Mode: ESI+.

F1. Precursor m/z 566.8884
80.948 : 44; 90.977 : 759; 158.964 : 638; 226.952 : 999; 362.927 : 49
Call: Likely inorganic or metal-containing ion. tR 156 s.

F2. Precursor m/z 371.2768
57.070 : 69 [C4H9+]; 60.056 : 13; 62.982 : 11; 71.086 : 136 [C5H11+]; 80.948 : 11; 81.070 : 16 [C6H9+]; 82.945 : 18; 85.101 : 66 [C6H13+]; 89.060 : 103; 90.977 : 58; 93.070 : 17 [C7H9+]; 121.065 : 186 [C8H9O+]; 122.068 : 13; 123.118 : 9; 133.086 : 59; 165.091 : 125; 166.095 : 14; 183.892 : 8; 227.128 : 195; 228.132 : 64; 259.058 : 24; 371.277 : 999 [C19H40NaO5+ (precursor)]
Call: Ion C19H40NaO5+, likely [M+Na]+ of C19H40O5; structure open. This ion alone may not settle the call. tR 157 s.

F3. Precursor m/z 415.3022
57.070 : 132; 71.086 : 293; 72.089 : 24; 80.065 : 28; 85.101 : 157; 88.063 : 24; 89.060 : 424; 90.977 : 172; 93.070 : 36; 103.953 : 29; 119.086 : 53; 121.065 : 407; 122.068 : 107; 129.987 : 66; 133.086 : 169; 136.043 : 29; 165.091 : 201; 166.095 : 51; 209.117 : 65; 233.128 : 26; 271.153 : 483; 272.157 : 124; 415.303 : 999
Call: Unknown. tR 158 s.

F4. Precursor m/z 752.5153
57.070 : 450 [C4H9+ from *C(C)(C)C]; 87.044 : 278 [C4H7O2+]; 89.060 : 999 [C4H9O2+ from *CCOCCO]; 121.065 : 173 [C8H9O+]; 131.070 : 90 [C6H11O3+]; 133.086 : 656 [C6H13O3+ from *CCOCCOCCO]; 147.080 : 135 [C10H11O+]; 149.096 : 59 [C10H13O+]; 165.091 : 90 [C10H13O2+]; 175.097 : 43 [C8H15O4+]; 177.112 : 159 [C8H17O4+ from *CCOCCOCCOCCO]; 233.190 : 251 [C16H25O+ from *CCOc1ccc(C(C)(C)CC(C)(C)C)cc1]; 277.216 : 263 [C18H29O2+ from *CCOCCOc1ccc(C(C)(C)CC(C)(C)C)cc1]; 447.347 : 52
Call: Likely CC(C)(C)CC(C)(C)c1ccc(OCCOCCOCCOCCOCCOCCOCCOCCOCCOCCOCCOCCO)cc1 (C38H70O13, [M+NH4]+). tR 152 s.
Chance of each structure for C38H70O13 [M+NH4]+: CC(C)(C)CC(C)(C)c1ccc(OCCOCCOCCOCCOCCOCCOCCOCCOCCOCCOCCOCCO)cc1 (0.75); CCCCCCCCc1ccc(OCCOCCOCCOCCOCCOCCOCCOCCOCCOCCOCCOCCO)cc1 (0.04); something else (0.21)

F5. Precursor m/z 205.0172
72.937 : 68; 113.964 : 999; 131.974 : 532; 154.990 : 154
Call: Likely inorganic or metal-containing ion. tR 157 s.

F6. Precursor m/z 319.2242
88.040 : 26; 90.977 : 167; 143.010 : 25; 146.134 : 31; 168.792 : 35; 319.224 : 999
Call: Composition C18H32NaO3+; not identified further. This ion alone may not settle the call. tR 149 s.

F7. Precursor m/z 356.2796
57.070 : 466 [C4H9+]; 60.056 : 100; 89.060 : 291; 121.065 : 631 [C8H9O+]; 133.086 : 180; 139.075 : 57 [C8H11O2+]; 165.091 : 468 [C10H13O2+]; 227.128 : 999 [C12H19O4+]; 228.131 : 49
Call: Tentatively CC(C)(C)CC(C)(C)c1ccc(OCCOCCOCCO)cc1 or a related isomer (C20H34O4, [M+NH4]+). tR 154 s.
Chance of each structure for C20H34O4 [M+NH4]+: CC(C)(C)CC(C)(C)c1ccc(OCCOCCOCCO)cc1 (0.42); something else (0.58)

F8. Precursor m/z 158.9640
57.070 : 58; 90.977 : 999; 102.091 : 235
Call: Likely inorganic or metal-containing ion. tR 155 s.

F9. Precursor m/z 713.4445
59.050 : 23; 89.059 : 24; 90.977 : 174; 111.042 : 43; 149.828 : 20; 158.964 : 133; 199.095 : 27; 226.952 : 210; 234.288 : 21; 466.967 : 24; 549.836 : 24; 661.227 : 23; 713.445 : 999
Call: No confident match or formula. tR 152 s.

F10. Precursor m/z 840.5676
57.070 : 422 [C4H9+]; 73.065 : 42 [C4H9O+]; 87.044 : 337 [C4H7O2+]; 89.060 : 999 [C4H9O2+]; 121.065 : 144 [C8H9O+]; 131.070 : 104 [C6H11O3+]; 133.086 : 598 [C6H13O3+]; 147.080 : 113 [C10H11O+]; 149.096 : 51 [C10H13O+]; 165.091 : 76 [C10H13O2+]; 175.097 : 58 [C8H15O4+]; 177.112 : 155 [C8H17O4+]; 233.190 : 210 [C16H25O+]; 277.216 : 276 [C18H29O2+]
Call: Ion C42H82NO15+, likely [M+NH4]+ of C42H78O15; structure open. tR 151 s.
Chance of each structure for C42H78O15 [M+NH4]+: Triton X-100.14, CC(C)(C)CC(C)(C)c1ccc(OCCOCCOCCOCCOCCOCCOCCOCCOCCOCCOCCOCCOCCOCCO)cc1 (0.30); CCCCCCCCc1ccc(OCCOCCOCCOCCOCCOCCOCCOCCOCCOCCOCCOCCOCCOCCO)cc1 (0.15); something else (0.55)

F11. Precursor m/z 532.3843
57.070 : 442 [C4H9+ from *C(C)(C)C]; 87.044 : 107 [C4H7O2+]; 89.060 : 999; 121.065 : 410 [C8H9O+]; 133.086 : 662; 147.080 : 129 [C10H11O+]; 165.091 : 308 [C10H13O2+]; 177.112 : 151; 209.117 : 112 [C12H17O3+]; 233.190 : 295 [C16H25O+ from *CCOc1ccc(C(C)(C)CC(C)(C)C)cc1]; 277.216 : 347 [C18H29O2+ from *CCOCCOc1ccc(C(C)(C)CC(C)(C)C)cc1]; 315.180 : 48 [C16H27O6+]; 321.243 : 61; 403.232 : 231 [C20H35O8+ from *c1ccc(OCCOCCOCCOCCOCCOCCOCCO)cc1]; 515.356 : 181 [C28H51O8+]
Call: Likely CC(C)(C)CC(C)(C)c1ccc(OCCOCCOCCOCCOCCOCCOCCO)cc1 (C28H50O8, [M+NH4]+). Class: Benzene and substituted derivatives. tR 157 s.
Chance of each structure for C28H50O8 [M+NH4]+: CC(C)(C)CC(C)(C)c1ccc(OCCOCCOCCOCCOCCOCCOCCO)cc1 (0.77); something else (0.23)

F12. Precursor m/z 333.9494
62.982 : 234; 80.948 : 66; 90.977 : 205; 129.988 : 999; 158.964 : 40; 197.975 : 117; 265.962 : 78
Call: Likely inorganic or metal-containing ion. tR 159 s.

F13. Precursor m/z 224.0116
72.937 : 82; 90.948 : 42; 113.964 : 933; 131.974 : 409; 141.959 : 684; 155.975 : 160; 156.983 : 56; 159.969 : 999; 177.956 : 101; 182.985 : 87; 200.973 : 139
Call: Likely inorganic or metal-containing ion. tR 158 s.

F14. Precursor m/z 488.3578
57.070 : 522 [C4H9+ from *C(C)(C)C]; 87.044 : 69 [C4H7O2+]; 89.060 : 999; 93.070 : 43 [C7H9+]; 121.065 : 534 [C8H9O+]; 133.086 : 635; 147.080 : 139 [C10H11O+]; 165.091 : 415 [C10H13O2+]; 177.112 : 155; 209.117 : 130 [C12H17O3+]; 233.190 : 216 [C16H25O+ from *CCOc1ccc(C(C)(C)CC(C)(C)C)cc1]; 271.154 : 42 [C14H23O5+]; 277.216 : 309; 321.242 : 40; 359.206 : 464 [C18H31O7+ from *c1ccc(OCCOCCOCCOCCOCCOCCO)cc1]; 360.210 : 46; 471.331 : 220 [C26H47O7+]
Call: Likely CC(C)(C)CC(C)(C)c1ccc(OCCOCCOCCOCCOCCOCCO)cc1 (C26H46O7, [M+NH4]+). tR 153 s.
Chance of each structure for C26H46O7 [M+NH4]+: CC(C)(C)CC(C)(C)c1ccc(OCCOCCOCCOCCOCCOCCO)cc1 (0.78); something else (0.22)

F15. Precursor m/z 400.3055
57.070 : 582 [C4H9+ from *C(C)(C)C]; 80.948 : 176; 89.060 : 600; 93.070 : 51 [C7H9+]; 121.065 : 666 [C8H9O+]; 128.954 : 112; 133.086 : 241; 147.081 : 50 [C10H11O+]; 165.091 : 481 [C10H13O2+]; 199.073 : 134; 209.118 : 122 [C12H17O3+]; 271.154 : 999 [C14H23O5+ from *c1ccc(OCCOCCOCCOCCO)cc1]; 272.157 : 42; 311.294 : 244 [C20H39O2+]; 383.280 : 105 [C22H39O5+]
Call: Likely Triton X-45(n=4), CC(C)(C)CC(C)(C)c1ccc(OCCOCCOCCOCCO)cc1 (C22H38O5, [M+NH4]+). tR 158 s.
Chance of each structure for C22H38O5 [M+NH4]+: Triton X-45(n=4), CC(C)(C)CC(C)(C)c1ccc(OCCOCCOCCOCCO)cc1 (0.78); something else (0.22)

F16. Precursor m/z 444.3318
55.055 : 62 [C4H7+]; 57.070 : 736 [C4H9+ from *C(C)(C)C]; 83.086 : 77 [C6H11+]; 87.044 : 45 [C4H7O2+]; 89.060 : 942; 90.977 : 46; 93.070 : 67 [C7H9+]; 101.096 : 112 [C6H13O+]; 121.065 : 777 [C8H9O+]; 133.086 : 671; 143.010 : 43; 147.080 : 119 [C10H11O+]; 165.091 : 533 [C10H13O2+]; 177.112 : 102; 199.073 : 260; 209.117 : 209 [C12H17O3+]; 227.128 : 49 [C12H19O4+]; 233.190 : 169 [C16H25O+ from *CCOc1ccc(C(C)(C)CC(C)(C)C)cc1]; 277.216 : 204; 299.161 : 209; 315.180 : 999 [C16H27O6+ from *c1ccc(OCCOCCOCCOCCOCCO)cc1]; 316.183 : 81; 399.251 : 99; 427.305 : 255 [C24H43O6+]
Call: Likely CC(C)(C)CC(C)(C)c1ccc(OCCOCCOCCOCCOCCO)cc1 (C24H42O6, [M+NH4]+). Class: Benzene and substituted derivatives. tR 153 s.
Chance of each structure for C24H42O6 [M+NH4]+: CC(C)(C)CC(C)(C)c1ccc(OCCOCCOCCOCCOCCO)cc1 (0.76); something else (0.24)

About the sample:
Instrument: Q Exactive
Sample: run type: blank; method: C18 RP UHPLC positive, Q Exactive
Study: Neurogerm Core buffer-stored samples.
Keywords: GNPS, Metabolomics, Stool, Feces, Buffered, Optimization
Accession: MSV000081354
